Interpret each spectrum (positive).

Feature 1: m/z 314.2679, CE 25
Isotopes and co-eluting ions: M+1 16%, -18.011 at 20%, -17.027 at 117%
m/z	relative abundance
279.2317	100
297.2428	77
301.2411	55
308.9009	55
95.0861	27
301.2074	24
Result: C18H36NO3+; most likely C18H32O3 as [M+NH4]+. No structure assigned. It comes off at 23.9 min.
Peaks:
  297.2428 C18H33O3+ (loss of NH3)
  279.2317 C18H31O2+ (loss of H2O + NH3)
  95.0861 C7H11+

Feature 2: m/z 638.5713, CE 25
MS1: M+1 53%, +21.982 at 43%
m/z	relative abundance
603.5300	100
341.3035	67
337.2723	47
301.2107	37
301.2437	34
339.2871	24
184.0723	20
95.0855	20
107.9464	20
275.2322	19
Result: Ion formula C39H76NO5+; adduct and structure open. A better scan would help confirm this. It comes off at 23.9 min.

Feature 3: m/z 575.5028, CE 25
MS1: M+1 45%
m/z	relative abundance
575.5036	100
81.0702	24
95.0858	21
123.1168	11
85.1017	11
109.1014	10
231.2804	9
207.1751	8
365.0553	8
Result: Best ion formula, uncertain: C37H67O4+. Likely class: Glycerolipids. It comes off at 23.9 min.
Peaks:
  575.5036 C37H67O4+ (precursor)
  207.1751 C14H23O+
  123.1168 C9H15+
  109.1014 C8H13+
  95.0858 C7H11+
  85.1017 C6H13+
  81.0702 C6H9+

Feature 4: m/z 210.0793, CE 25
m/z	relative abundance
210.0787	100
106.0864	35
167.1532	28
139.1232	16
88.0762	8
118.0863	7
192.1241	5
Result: Best ion formula, uncertain: C7H16NO4S+. The call may need more than this one scan. The spectrum may be mixed. It comes off at 24.0 min.
Peaks:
  210.0787 C7H16NO4S+ (precursor)
  118.0863 C5H12NO2+ (loss of C2H4O2S)
  106.0864 C4H12NO2+
  88.0762 C4H10NO+
Chance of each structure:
  3-[bis(2-hydroxyethyl)amino]propane-1-sulfonic acid, O=S(=O)(O)CCCN(CCO)CCO as [M+H-H2O]+: 0.12
  3[N-Morpholino]propane sulfonic acid, O=S(=O)(O)CCCN1CCOCC1 as [M+H]+: 0.03
  something else: 0.85

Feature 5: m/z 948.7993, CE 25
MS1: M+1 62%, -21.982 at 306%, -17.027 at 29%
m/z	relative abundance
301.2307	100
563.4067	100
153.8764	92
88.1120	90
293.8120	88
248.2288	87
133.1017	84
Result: Best ion formula, uncertain: C61H106NO6+. It comes off at 23.9 min.

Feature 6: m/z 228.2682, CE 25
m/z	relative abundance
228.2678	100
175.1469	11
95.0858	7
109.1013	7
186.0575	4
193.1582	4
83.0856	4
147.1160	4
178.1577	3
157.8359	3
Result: Best ion formula, uncertain: C15H34N+. A better scan would help confirm this. The spectrum may be mixed. It comes off at 23.9 min.

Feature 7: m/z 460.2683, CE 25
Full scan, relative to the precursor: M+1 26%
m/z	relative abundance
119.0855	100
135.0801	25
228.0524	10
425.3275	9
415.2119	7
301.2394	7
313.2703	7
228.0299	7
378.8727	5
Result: Best ion formula, uncertain: C26H38NO6+. A better scan would help confirm this. It comes off at 23.9 min.
Peaks:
  415.2119 C24H31O6+ (loss of C2H7N)
  135.0801 C9H11O+
  119.0855 C9H11+

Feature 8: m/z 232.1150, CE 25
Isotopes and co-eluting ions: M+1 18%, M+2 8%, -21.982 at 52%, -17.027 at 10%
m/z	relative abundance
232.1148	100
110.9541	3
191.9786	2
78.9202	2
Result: Best ion formula, uncertain: C8H19NNaO5+. This ion alone may not settle the call. It comes off at 23.9 min.

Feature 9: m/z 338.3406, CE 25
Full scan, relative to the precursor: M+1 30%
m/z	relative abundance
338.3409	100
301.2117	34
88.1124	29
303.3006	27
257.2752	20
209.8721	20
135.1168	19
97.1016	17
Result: Ion formula C22H44NO+; adduct and structure open. A better scan would help confirm this. It comes off at 24.0 min.

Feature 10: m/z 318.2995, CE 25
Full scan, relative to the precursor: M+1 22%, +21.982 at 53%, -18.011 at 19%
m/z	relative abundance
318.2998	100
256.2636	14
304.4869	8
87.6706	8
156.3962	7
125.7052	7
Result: Ion formula C18H40NO3+; adduct and structure open. A better scan would help confirm this. It comes off at 23.9 min.

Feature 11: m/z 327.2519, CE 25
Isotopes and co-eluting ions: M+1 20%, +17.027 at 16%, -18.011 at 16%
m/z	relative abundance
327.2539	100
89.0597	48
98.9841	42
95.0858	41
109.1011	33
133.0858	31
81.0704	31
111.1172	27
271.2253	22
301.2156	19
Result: Best ion formula, uncertain: C19H35O4+. It comes off at 24.0 min.
Peaks:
  327.2539 C19H35O4+ (precursor)
  111.1172 C8H15+
  109.1011 C8H13+
  95.0858 C7H11+
  81.0704 C6H9+

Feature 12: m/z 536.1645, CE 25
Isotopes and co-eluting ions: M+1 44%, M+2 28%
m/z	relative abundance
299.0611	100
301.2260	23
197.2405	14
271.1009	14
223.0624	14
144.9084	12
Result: Likely siloxane background ion. A better scan would help confirm this. It comes off at 23.9 min.

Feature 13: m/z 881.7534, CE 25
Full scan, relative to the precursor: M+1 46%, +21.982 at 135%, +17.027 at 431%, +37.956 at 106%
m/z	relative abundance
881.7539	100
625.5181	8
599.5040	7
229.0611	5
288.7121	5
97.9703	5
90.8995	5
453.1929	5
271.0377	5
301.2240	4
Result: Ion formula C55H102NaO6+; adduct and structure open. A better scan would help confirm this. It comes off at 23.9 min.

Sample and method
Organism: Mus musculus
Acquired on: Thermo Q Exactive Plus Orbitrap
Study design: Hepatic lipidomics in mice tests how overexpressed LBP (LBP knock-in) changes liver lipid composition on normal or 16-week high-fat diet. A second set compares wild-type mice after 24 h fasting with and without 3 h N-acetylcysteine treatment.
Sample metadata: material: liver; method: positive mode, reversed phase C18; genotype: wild type; treatment: 24 h fasting, no NAC; chromatography: Reversed phase; ACQUITY UPLC CSH C18 (100 x 2.1mm,1.7um)
Study: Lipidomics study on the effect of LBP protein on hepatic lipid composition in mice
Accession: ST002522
